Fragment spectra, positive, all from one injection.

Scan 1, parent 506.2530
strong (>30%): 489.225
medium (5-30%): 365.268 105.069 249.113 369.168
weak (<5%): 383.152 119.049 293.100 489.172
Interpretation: Best ion formula, uncertain: C30H36NO6+. Elutes at 1.5 min.
Annotated peaks: 105.069 = C8H9+ | 249.113 = C14H17O4+ | 369.168 = C22H25O5+ | 489.225 = C30H33O6+

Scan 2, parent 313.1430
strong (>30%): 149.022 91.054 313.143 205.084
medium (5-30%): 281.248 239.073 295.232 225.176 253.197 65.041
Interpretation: [M+H]+ of C19H20O4; probably Benzyl butyl phthalate, CCCCOC(=O)c1ccccc1C(=O)OCc1ccccc1 or a near isomer. Class: Benzene and substituted derivatives. Elutes at 1.5 min.
Structure candidates for C19H20O4 [M+H]+, most likely first: 0.43 Benzyl butyl phthalate, CCCCOC(=O)c1ccccc1C(=O)OCc1ccccc1 | 0.57 something else
Annotated peaks: 91.054 = C7H7+ | 149.022 = C8H5O3+ | 205.084 = C12H13O3+ | 313.143 = C19H21O4+ precursor

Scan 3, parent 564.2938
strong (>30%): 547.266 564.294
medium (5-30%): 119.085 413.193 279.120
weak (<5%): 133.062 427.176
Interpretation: Best ion formula, uncertain: C33H42NO7+. Elutes at 1.5 min.
Annotated peaks: 119.085 = C9H11+ | 279.120 = C15H19O5+ | 413.193 = C24H29O6+ | 547.266 = C33H39O7+ | 564.294 = C33H42NO7+ precursor

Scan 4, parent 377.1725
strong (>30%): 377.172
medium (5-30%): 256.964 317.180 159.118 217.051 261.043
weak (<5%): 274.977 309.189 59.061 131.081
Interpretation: Composition C22H26NaO4+; not identified further. This ion alone may not settle the call. Elutes at 1.5 min.

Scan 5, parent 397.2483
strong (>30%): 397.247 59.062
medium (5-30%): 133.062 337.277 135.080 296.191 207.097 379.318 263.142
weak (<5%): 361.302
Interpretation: Best ion formula, uncertain: C24H33N2O3+. Elutes at 1.5 min.

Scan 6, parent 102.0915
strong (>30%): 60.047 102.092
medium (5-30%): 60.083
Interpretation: Best ion formula, uncertain: C5H12NO+. Elutes at 1.6 min.

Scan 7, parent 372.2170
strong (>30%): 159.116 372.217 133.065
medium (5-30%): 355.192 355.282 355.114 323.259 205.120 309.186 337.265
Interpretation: Best ion formula, uncertain: C22H30NO4+. A better scan would help confirm this. Elutes at 1.6 min.
Annotated peaks: 133.065 = C9H9O+ | 159.116 = C12H15+ | 309.186 = C21H25O2+ | 355.192 = C22H27O4+ | 372.217 = C22H30NO4+ precursor

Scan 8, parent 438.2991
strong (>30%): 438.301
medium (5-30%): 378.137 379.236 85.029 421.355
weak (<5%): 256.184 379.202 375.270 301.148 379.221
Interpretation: By mass alone: 85.029 C4H5O2+. Elutes at 1.6 min.

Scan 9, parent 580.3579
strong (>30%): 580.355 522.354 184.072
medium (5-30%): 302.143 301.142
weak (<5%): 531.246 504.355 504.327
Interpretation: Candidate ion formulas, none certain: C28H55NO9P+, score 0.12. Elutes at 1.6 min.

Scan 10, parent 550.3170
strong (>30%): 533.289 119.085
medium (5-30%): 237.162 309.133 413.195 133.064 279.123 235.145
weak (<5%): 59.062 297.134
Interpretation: Losses from the precursor: NH3 to 533.289. By mass alone: 119.085 C9H11+. Candidate ion formulas, none certain: C28H49NNaO6S+, score 0.16; C25H48N3O8S+, score 0.15. Elutes at 1.7 min.

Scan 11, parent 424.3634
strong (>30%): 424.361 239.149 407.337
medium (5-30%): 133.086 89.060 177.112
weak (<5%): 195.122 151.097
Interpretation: [M+NH4]+ of C22H46O6; probably Laureth-5, CCCCCCCCCCCCOCCOCCOCCOCCOCCO or a near isomer. Class: Organooxygen compounds. Elutes at 1.7 min.
Structure candidates for C22H46O6 [M+NH4]+, most likely first: 0.78 Laureth-5, CCCCCCCCCCCCOCCOCCOCCOCCOCCO | 0.04 CCCCCCCCCCC(C)OCCOCCOCCOCCOCCO | 0.18 something else
Annotated peaks: 239.149 = C10H23O6+ | 407.337 = C22H47O6+ | 424.361 = C22H50NO6+ precursor

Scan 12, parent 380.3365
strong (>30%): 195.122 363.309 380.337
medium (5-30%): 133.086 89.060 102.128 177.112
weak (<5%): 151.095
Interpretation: [M+NH4]+ of C20H42O5; probably 3,6,9,12-Tetraoxatetracosan-1-ol, CCCCCCCCCCCCOCCOCCOCCOCCO or a near isomer. Class: Organooxygen compounds. Elutes at 1.8 min.
Structure candidates for C20H42O5 [M+NH4]+, most likely first: 0.79 3,6,9,12-Tetraoxatetracosan-1-ol, CCCCCCCCCCCCOCCOCCOCCOCCO | 0.04 2-[2-[2-[2-(3-methylundecoxy)ethoxy]ethoxy]ethoxy]ethanol, CCCCCCCCC(C)CCOCCOCCOCCOCCO | 0.17 something else
Annotated peaks: 195.122 = C8H19O5+ | 363.309 = C20H43O5+ | 380.337 = C20H46NO5+ precursor

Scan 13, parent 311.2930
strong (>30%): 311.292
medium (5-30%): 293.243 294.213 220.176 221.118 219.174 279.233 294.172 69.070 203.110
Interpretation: By mass alone: 69.070 C5H9+. Elutes at 1.8 min.

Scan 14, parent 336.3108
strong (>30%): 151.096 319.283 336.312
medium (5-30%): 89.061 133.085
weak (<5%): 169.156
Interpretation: [M+NH4]+ of C18H38O4; probably Triethylene Glycol Monododecyl Ether, CCCCCCCCCCCCOCCOCCOCCO or a near isomer. Class: Organooxygen compounds. Elutes at 1.8 min.
Structure candidates for C18H38O4 [M+NH4]+, most likely first: 0.80 Triethylene Glycol Monododecyl Ether, CCCCCCCCCCCCOCCOCCOCCO | 0.03 2-[2-[2-(10-methylundecoxy)ethoxy]ethoxy]ethanol, CC(C)CCCCCCCCCOCCOCCOCCO | 0.17 something else
Annotated peaks: 151.096 = C6H15O4+ | 319.283 = C18H39O4+ | 336.312 = C18H42NO4+ precursor

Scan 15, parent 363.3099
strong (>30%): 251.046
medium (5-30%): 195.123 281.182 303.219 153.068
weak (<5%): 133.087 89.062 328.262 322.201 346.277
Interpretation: Best ion formula, uncertain: C20H43O5+. Elutes at 1.8 min.

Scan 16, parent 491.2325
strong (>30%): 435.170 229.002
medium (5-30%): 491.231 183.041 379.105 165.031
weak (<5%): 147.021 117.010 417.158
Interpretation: Best ion formula, uncertain: C23H41O7P2+. Elutes at 1.9 min.
Annotated peaks: 165.031 = C5H10O4P+ | 229.002 = C5H11O6P2+ | 379.105 = C15H25O7P2+ | 435.170 = C19H33O7P2+ | 491.231 = C23H41O7P2+ precursor

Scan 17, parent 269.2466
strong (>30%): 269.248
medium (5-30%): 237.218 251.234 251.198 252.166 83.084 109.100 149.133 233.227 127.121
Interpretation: Unknown. Elutes at 1.9 min.

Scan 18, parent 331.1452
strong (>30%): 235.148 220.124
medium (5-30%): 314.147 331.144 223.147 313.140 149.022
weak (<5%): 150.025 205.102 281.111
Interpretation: Candidate ion formulas, none certain: C18H20FN2O3+, score 0.26; C21H19N2O2+, score 0.08. Elutes at 1.9 min.

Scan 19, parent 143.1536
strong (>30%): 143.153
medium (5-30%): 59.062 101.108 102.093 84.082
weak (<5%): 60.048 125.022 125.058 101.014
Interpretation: Best ion formula, uncertain: C8H19N2+. This spectrum alone may not be enough to confirm it. Elutes at 1.9 min.

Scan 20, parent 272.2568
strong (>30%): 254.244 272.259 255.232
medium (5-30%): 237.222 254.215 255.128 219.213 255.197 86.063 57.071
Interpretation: Best ion formula, uncertain: C16H34NO2+. A better scan would help confirm this. Elutes at 1.9 min.

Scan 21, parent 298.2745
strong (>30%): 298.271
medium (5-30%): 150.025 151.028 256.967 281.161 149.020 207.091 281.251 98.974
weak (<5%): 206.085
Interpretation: Best ion formula, uncertain: C18H36NO2+. Elutes at 2.0 min.

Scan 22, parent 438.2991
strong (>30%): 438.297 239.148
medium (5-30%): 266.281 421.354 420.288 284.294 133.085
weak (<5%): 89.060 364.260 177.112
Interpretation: Best ion formula, uncertain: C21H45NO6P+. Elutes at 2.0 min.

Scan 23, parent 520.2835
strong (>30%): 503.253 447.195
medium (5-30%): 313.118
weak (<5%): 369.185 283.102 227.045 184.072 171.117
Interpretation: Candidate ion formulas, none certain: C27H42N3O5S+, score 0.33. Elutes at 2.0 min.

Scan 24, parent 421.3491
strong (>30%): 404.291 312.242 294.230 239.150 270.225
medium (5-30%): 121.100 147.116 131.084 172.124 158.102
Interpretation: Best ion formula, uncertain: C23H49O6+. A better scan would help confirm this. Elutes at 2.1 min.

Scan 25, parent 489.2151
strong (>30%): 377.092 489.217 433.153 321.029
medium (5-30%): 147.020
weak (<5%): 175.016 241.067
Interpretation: Best ion formula, uncertain: C23H39O7P2+. This ion alone may not settle the call. Elutes at 2.1 min.
Annotated peaks: 147.020 = C5H8O3P+ | 321.029 = C11H15O7P2+ | 377.092 = C15H23O7P2+ | 433.153 = C19H31O7P2+ | 489.217 = C23H39O7P2+ precursor

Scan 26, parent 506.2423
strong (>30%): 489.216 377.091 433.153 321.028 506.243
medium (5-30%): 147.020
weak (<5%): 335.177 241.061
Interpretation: Ion C23H42NO7P2+, likely [M+NH4]+ of C23H38O7P2; structure open. Elutes at 2.1 min.
Structure candidates for C23H38O7P2 [M+NH4]+, most likely first: 0.18 CC(C)(C)c1cc(C(C)(C)C)c(OP2OCC3(CO2)COP(=O)(O)OC3)c(C(C)(C)C)c1 (in silico) | 0.82 something else
Annotated peaks: 147.020 = C5H8O3P+ | 321.028 = C11H15O7P2+ | 377.091 = C15H23O7P2+ | 433.153 = C19H31O7P2+ | 489.216 = C23H39O7P2+ | 506.243 = C23H42NO7P2+ precursor

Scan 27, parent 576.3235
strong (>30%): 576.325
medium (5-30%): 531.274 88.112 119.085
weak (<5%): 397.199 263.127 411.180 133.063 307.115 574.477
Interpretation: By mass alone: 119.085 C9H11+, 88.112 C5H14N+. Elutes at 2.1 min.

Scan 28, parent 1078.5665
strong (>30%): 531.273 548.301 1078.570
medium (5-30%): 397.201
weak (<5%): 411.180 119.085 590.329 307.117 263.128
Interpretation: Best ion formula, uncertain: C66H80NO12+. This ion alone may not settle the call. Much of the strong signal is not assigned to this ion. Elutes at 2.1 min.

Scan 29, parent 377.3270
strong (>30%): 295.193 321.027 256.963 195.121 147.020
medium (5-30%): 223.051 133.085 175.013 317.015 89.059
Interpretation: Best ion formula, uncertain: C21H45O5+. Elutes at 2.2 min.

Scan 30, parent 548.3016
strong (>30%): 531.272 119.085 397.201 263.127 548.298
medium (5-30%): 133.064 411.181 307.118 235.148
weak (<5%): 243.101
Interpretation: Ion C33H42NO6+, likely [M+NH4]+ of C33H38O6; structure open. Elutes at 2.2 min.
Annotated peaks: 119.085 = C9H11+ | 133.064 = C9H9O+ | 235.148 = C18H19+ | 243.101 = C15H15O3+ | 263.127 = C15H19O4+ | 307.118 = C16H19O6+ | 397.201 = C24H29O5+ | 411.181 = C24H27O6+ | 531.272 = C33H39O6+ | 548.298 = C33H42NO6+ precursor

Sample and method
Source: Mus musculus
Genotype: mdx/mTR mutant
Health: muscular dystrophy model
Material: tibialis anterior skeletal muscle
Method: positive mode
Study: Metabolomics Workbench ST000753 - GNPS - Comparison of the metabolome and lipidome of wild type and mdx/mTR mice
